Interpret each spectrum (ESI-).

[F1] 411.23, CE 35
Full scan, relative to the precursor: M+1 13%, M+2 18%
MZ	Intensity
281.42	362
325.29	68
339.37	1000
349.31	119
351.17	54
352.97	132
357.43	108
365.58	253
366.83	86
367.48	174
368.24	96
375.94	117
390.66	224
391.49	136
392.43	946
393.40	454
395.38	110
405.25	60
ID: Ion formula probably C20H34F3O5-. Another ion of the same compound would help confirm this. It comes off at 99.0 min.

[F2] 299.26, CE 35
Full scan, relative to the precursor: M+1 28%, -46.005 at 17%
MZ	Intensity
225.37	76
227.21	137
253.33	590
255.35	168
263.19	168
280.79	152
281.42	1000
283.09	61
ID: Ion formula probably C18H35O3-. A better scan would help confirm this. It comes off at 99.2 min.

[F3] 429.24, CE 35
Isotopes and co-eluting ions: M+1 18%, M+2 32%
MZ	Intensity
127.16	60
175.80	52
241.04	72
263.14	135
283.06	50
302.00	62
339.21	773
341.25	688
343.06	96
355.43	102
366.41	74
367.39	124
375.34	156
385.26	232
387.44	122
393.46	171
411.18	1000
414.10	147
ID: Ion formula probably C20H36F3O6-. Another ion of the same compound would help confirm this. It comes off at 99.7 min.

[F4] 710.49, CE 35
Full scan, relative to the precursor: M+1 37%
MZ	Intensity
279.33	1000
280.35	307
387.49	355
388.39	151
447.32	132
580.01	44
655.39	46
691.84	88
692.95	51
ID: Ion formula probably C40H70O8P-. The selected precursor is its M+1 isotope peak. It comes off at 100.0 min.

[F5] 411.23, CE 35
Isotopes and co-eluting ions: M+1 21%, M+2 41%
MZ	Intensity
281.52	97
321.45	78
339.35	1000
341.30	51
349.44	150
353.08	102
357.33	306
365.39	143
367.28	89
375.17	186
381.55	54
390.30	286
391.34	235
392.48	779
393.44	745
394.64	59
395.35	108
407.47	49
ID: Composition C20H34F3O5-; not identified further. Another ion of the same compound would help confirm this. It comes off at 100.2 min.

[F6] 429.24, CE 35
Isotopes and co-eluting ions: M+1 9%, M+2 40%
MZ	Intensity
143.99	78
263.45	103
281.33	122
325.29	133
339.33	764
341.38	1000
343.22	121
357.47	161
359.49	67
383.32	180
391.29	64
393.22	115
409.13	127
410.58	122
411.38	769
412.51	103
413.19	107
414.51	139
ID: Ion formula probably C20H36F3O6-. Another ion of the same compound would help confirm this. It comes off at 100.2 min.

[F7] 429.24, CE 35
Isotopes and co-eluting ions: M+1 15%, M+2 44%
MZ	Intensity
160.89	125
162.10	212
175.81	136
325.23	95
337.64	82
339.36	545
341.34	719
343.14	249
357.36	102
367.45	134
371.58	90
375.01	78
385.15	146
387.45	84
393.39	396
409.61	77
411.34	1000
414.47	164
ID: Ion formula probably C20H36F3O6-. Another ion of the same compound would help confirm this. It comes off at 100.8 min.

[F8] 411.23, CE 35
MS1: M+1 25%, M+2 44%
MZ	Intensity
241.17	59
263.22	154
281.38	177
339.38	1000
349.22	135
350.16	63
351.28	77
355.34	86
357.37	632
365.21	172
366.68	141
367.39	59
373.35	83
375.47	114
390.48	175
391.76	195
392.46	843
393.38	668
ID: Ion formula probably C20H34F3O5-. Another ion of the same compound would help confirm this. It comes off at 101.3 min.

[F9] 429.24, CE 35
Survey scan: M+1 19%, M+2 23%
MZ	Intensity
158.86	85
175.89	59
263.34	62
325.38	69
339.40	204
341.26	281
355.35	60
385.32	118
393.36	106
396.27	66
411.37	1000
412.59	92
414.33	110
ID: Ion formula probably C20H36F3O6-. Another ion of the same compound would help confirm this. It comes off at 101.3 min.

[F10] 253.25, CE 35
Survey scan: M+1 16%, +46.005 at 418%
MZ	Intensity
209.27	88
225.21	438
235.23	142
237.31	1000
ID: Ion formula probably C17H33O-. Another ion of the same compound would help confirm this. It comes off at 101.8 min.

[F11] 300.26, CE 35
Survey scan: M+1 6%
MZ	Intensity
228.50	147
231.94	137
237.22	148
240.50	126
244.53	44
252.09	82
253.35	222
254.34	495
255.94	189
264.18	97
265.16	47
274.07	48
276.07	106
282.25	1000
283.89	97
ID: Ion formula probably C18H35O3-. The selected precursor is its M+1 isotope peak. It comes off at 102.9 min.

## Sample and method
Instrument: LTQ-FT (Thermo Fisher Scientific)
Sample: a blank or control run
Study: LC-MS analysis of parsley
